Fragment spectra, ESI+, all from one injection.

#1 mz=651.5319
tall, 20-100%: 633.6410 / 367.3549 [C24H47O2+] / 341.3172 [C25H41+]
medium, 5-20%: 634.6553 / 595.4915 / 593.6251 / 577.5993 / 293.2276 [C22H29+] / 267.2205 / 225.1243 / 213.1442 / 201.2155 / 199.1769 / 197.1132 / 185.1813 / 173.1072 / 171.1893 / 169.0813
Call: Ion C43H71O4+, likely [M+H-H2O]+ of C43H72O5; structure open. A better scan would help confirm this. (p = 0.88). Elutes at 2969 s.

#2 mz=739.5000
tall, 20-100%: 598.4899 / 184.0731 [C5H15NO4P+]
medium, 5-20%: 662.4446 / 648.4204 / 641.4443 / 185.0767
short, 0-5%: 661.3892 / 608.6821 / 606.3833 / 597.4965 / 556.4832 [C33H67NO3P+] / 513.5060 / 497.5477 / 443.3930 / 218.8693 / 180.9399 / 155.0084 / 113.9367
Call: Tentatively the lipid PC 32:6 (C40H68NO8P, [M+NH4]+). (p = 0.50). Elutes at 2993 s.

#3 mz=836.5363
tall, 20-100%: 184.0730 [C5H15NO4P+] / 95.0854 [C7H11+]
medium, 5-20%: 651.5377 / 341.3037 [C21H41O3+] / 283.2623 [C18H35O2+] / 235.0836 / 185.0770 / 159.1168 [C12H15+] / 145.1007 [C11H13+] / 131.0850 [C10H11+] / 121.1012 [C9H13+] / 119.0855 [C9H11+] / 117.0698 [C9H9+] / 109.1007 [C8H13+] / 107.0854 [C8H11+] / 105.0695 [C8H9+] / 93.0700 [C7H9+] / 91.0540 [C7H7+]
Call: Best ion formula, uncertain: C46H79NO10P+. A better scan would help confirm this. (p = 0.52). Elutes at 3001 s.

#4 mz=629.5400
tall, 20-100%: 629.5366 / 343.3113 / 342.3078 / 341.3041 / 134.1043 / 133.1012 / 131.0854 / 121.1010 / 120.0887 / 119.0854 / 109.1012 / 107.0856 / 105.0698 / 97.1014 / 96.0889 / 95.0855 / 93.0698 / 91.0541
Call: Best ion formula, uncertain: C41H71O4+. Elutes at 3005 s.

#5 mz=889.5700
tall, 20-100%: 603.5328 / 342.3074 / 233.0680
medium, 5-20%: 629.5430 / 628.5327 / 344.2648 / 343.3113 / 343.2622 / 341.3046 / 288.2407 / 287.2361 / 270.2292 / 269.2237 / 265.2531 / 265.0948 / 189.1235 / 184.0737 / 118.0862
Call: Fragments with one fitting formula: 118.0862 C5H12NO2+. Formula: undetermined. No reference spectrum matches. Elutes at 3011 s.

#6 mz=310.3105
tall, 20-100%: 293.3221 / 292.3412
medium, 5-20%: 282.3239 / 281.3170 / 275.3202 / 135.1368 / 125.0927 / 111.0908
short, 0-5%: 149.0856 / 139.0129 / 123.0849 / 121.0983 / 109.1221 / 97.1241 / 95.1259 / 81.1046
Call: The ion is C20H40NO+. A better scan would help confirm this. Some main peaks are unassigned, so the spectrum may be mixed. Elutes at 3012 s.

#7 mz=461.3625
tall, 20-100%: 195.1012 [C11H15O3+] / 177.0906 [C11H13O2+] / 149.0958 [C10H13O+] / 149.0231 [C8H5O3+]
medium, 5-20%: 388.3936 / 149.0594 [C9H9O2+] / 137.1320 [C10H17+] / 135.0801 [C9H11O+] / 123.1168 [C9H15+] / 121.0647 [C8H9O+] / 111.1169 [C8H15+] / 109.1012 [C8H13+] / 97.1012 [C7H13+] / 95.0856 [C7H11+]
short, 0-5%: 443.4347 / 442.4071 / 123.0802 / 121.1010 [C9H13+]
Call: Ion C29H49O4+, likely [M+H]+ of C29H48O4; structure open. (p = 0.84). Elutes at 3019 s.

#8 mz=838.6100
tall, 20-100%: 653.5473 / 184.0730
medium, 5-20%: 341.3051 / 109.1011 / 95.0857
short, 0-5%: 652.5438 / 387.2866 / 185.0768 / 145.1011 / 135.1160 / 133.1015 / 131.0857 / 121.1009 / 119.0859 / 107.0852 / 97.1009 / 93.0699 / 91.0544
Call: Fragments with one fitting formula: 109.1011 C8H13+, 95.0857 C7H11+. Formula: undetermined. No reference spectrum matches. Elutes at 3058 s.

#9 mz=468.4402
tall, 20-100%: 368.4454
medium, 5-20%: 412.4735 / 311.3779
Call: The ion is C29H58NO3+. A better scan would help confirm this. Some main peaks are unassigned, so the spectrum may be mixed. Elutes at 3060 s.

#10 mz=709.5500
tall, 20-100%: 186.0775 [C8H12NO4+] / 185.0769 / 184.0733 [C5H15NO4P+]
short, 0-5%: 187.0810 / 124.9999
Call: Tentatively the lipid PC 29:0 (C37H74NO8P, [M+NH4]+). A better scan would help confirm this. (p = 0.54). Elutes at 3080 s.

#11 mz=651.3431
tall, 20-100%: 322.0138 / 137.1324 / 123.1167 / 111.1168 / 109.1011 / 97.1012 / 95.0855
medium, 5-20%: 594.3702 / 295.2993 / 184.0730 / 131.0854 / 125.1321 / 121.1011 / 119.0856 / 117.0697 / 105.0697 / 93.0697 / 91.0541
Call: Fragments with one fitting formula: 137.1324 C10H17+, 131.0854 C10H11+, 125.1321 C9H17+, 123.1167 C9H15+, 121.1011 C9H13+, 119.0856 C9H11+, 117.0697 C9H9+, 111.1168 C8H15+, 109.1011 C8H13+, 105.0697 C8H9+, 97.1012 C7H13+, 95.0855 C7H11+, 93.0697 C7H9+, 91.0541 C7H7+. Formula: undetermined. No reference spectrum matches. Elutes at 3089 s.

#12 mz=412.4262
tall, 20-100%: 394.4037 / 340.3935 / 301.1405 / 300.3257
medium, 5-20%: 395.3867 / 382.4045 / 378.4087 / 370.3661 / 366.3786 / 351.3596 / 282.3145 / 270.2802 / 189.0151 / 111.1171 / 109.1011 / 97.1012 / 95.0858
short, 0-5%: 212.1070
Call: Fragments with one fitting formula: 111.1171 C8H15+, 109.1011 C8H13+, 97.1012 C7H13+, 95.0858 C7H11+. Formula: undetermined. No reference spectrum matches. Elutes at 3091 s.

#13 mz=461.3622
tall, 20-100%: 149.0231 [C8H5O3+] / 123.1167 [C9H15+] / 109.1011 [C8H13+]
medium, 5-20%: 443.4346 / 442.4065 / 151.1482 [C11H19+] / 149.1322 [C11H17+] / 149.0594 [C9H9O2+] / 138.0909 / 137.1322 [C10H17+] / 135.1165 [C10H15+] / 123.0806 [C8H11O+] / 121.1011 [C9H13+] / 111.1165 [C8H15+] / 107.0854 [C8H11+] / 97.1012 [C7H13+] / 95.0855 [C7H11+]
short, 0-5%: 125.0962 [C8H13O+]
Call: Ion C29H49O4+, likely [M+H]+ of C29H48O4; structure open. (p = 0.83). Elutes at 3099 s.
Chance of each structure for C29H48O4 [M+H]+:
  0.19 1-O-decyl 2-O-undecyl benzene-1,2-dicarboxylate, CCCCCCCCCCCOC(=O)c1ccccc1C(=O)OCCCCCCCCCC
  0.07 2-henicosoxycarbonylbenzoic acid, CCCCCCCCCCCCCCCCCCCCCOC(=O)c1ccccc1C(=O)O
  0.03 1-O-decyl 2-O-(9-methyldecyl) benzene-1,2-dicarboxylate, CCCCCCCCCCOC(=O)c1ccccc1C(=O)OCCCCCCCCC(C)C
  0.71 something else

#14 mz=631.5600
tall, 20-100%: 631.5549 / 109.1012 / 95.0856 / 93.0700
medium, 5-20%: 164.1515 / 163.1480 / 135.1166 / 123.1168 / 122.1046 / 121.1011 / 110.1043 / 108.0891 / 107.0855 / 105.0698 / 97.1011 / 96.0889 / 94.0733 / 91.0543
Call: Formula candidates: C36H75N2O6+ (70% of fragment height). Under C36H75N2O6+: fragment formulas: 163.1480 C12H19+, 135.1166 C10H15+, 123.1168 C9H15+, 121.1011 C9H13+, 109.1012 C8H13+, 107.0855 C8H11+, 105.0698 C8H9+, 97.1011 C7H13+, 95.0856 C7H11+, 93.0700 C7H9+, 91.0543 C7H7+. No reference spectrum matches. Elutes at 3105 s.

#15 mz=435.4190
tall, 20-100%: 435.4186 [C29H55O2+ precursor] / 417.4086 [C29H53O+ (loss of H2O)] / 403.4041 / 207.1741 [C14H23O+] / 183.1376 [C11H19O2+] / 179.1792 [C13H23+] / 179.1428 [C12H19O+] / 165.1636 [C12H21+] / 165.1272 [C11H17O+] / 151.1479 [C11H19+] / 141.0909 [C8H13O2+] / 137.1323 [C10H17+] / 123.1168 [C9H15+] / 113.0597 [C6H9O2+] / 111.1168 [C8H15+] / 109.1012 [C8H13+] / 97.1012 [C7H13+] / 95.0856 [C7H11+]
Call: Ion C29H55O2+, likely [M+H]+ of C29H54O2; structure open. (p = 0.80). Elutes at 3110 s.

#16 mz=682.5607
tall, 20-100%: 264.2686 [C18H34N+]
medium, 5-20%: 282.2792 [C18H36NO+] / 252.2686 [C17H34N+]
short, 0-5%: 520.5084 / 504.5139 [C34H66NO+] / 502.4985 / 256.2635
Call: Tentatively the lipid HexCer 34:1;O2 (C40H77NO8, [M+H-H2O]+). (p = 0.50). Elutes at 3135 s.

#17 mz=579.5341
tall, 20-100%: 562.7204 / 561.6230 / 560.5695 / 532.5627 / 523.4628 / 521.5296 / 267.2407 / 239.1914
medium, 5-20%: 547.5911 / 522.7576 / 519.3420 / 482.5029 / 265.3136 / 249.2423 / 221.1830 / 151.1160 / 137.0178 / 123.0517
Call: The ion is C37H71O4+. A better scan would help confirm this. Elutes at 3140 s.

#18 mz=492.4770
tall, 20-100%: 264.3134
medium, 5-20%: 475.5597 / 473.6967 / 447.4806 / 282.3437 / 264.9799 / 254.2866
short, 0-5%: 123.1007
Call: The ion is C32H62NO2+. A better scan would help confirm this. Some main peaks are unassigned, so the spectrum may be mixed. Elutes at 3143 s.

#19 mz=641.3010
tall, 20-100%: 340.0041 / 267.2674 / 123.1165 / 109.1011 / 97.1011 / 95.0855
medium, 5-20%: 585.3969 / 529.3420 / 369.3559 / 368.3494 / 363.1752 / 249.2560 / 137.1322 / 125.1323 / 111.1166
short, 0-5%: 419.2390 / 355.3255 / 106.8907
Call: Fragments with one fitting formula: 125.1323 C9H17+, 123.1165 C9H15+, 111.1166 C8H15+, 109.1011 C8H13+, 97.1011 C7H13+, 95.0855 C7H11+. Formula: undetermined. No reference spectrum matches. Elutes at 3152 s.

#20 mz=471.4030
tall, 20-100%: 135.0285 [C4H7O5+] / 117.0179 [C4H5O4+]
medium, 5-20%: 415.1299 / 412.4505 / 366.6743 / 302.9874 / 289.8877 / 187.0872 / 186.8329 / 176.1065 / 151.1553 / 135.1161 [C10H15+] / 132.1380 / 107.0343 [C3H7O4+]
Call: Ion C28H55O5+, likely [M+H]+ of C28H54O5; structure open. A better scan would help confirm this. (p = 0.87). Elutes at 3163 s.

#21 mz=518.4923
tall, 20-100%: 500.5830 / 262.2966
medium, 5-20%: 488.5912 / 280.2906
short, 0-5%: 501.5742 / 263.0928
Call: The ion is C34H64NO2+. A better scan would help confirm this. Some main peaks are unassigned, so the spectrum may be mixed. Elutes at 3183 s.

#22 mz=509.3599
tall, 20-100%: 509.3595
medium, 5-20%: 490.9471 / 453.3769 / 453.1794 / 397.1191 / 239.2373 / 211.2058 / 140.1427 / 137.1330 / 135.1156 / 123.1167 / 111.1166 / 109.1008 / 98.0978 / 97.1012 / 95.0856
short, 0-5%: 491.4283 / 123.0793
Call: Fragments with one fitting formula: 140.1427 C9H18N+, 137.1330 C10H17+, 123.1167 C9H15+, 111.1166 C8H15+, 98.0978 C6H12N+, 97.1012 C7H13+, 95.0856 C7H11+. Formula: undetermined. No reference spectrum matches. Elutes at 3183 s.

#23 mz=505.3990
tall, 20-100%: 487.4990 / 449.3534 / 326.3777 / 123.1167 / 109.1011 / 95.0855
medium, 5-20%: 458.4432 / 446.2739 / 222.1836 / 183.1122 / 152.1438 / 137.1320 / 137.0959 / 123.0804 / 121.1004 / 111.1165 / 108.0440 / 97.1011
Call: Fragments with one fitting formula: 152.1438 C10H18N+, 123.1167 C9H15+, 111.1165 C8H15+, 109.1011 C8H13+, 97.1011 C7H13+, 95.0855 C7H11+. Formula candidates: C30H53N2O4+ (83% of fragment height). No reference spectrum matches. Elutes at 3194 s.

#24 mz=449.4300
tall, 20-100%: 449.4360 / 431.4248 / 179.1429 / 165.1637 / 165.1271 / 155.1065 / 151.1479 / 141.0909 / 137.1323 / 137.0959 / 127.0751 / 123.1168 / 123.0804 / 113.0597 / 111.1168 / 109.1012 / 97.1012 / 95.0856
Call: Fragments with one fitting formula: 165.1637 C12H21+, 151.1479 C11H19+, 137.1323 C10H17+, 123.1168 C9H15+, 111.1168 C8H15+, 109.1012 C8H13+, 97.1012 C7H13+, 95.0856 C7H11+. Formula: undetermined. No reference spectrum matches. Elutes at 3197 s.

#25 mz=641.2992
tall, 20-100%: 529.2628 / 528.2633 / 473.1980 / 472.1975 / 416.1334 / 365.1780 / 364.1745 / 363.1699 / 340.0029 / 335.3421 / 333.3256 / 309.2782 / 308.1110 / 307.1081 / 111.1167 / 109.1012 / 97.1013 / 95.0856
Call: Fragments with one fitting formula: 111.1167 C8H15+, 109.1012 C8H13+, 97.1013 C7H13+, 95.0856 C7H11+. Formula: undetermined. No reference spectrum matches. Elutes at 3218 s.

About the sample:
Source: Homo sapiens
MS platform: LTQ Orbitrap Velos
Time: 24 h
Material: primary lung fibroblasts
Treatment: mock infection (control)
Method: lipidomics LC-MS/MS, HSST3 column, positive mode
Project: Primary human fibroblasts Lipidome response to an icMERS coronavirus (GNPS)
